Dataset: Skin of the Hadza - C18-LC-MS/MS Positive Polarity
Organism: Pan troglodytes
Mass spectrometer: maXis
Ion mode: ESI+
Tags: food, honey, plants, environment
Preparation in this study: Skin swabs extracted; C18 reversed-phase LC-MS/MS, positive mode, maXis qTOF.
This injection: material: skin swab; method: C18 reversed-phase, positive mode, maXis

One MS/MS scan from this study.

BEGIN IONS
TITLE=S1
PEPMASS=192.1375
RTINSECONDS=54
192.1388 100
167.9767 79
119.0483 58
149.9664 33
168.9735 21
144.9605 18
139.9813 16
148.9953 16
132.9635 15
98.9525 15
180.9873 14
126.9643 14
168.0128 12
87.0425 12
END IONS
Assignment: Ion formula probably C12H18NO+. This scan alone may not settle the call. Much of the strong signal is not assigned to this ion.
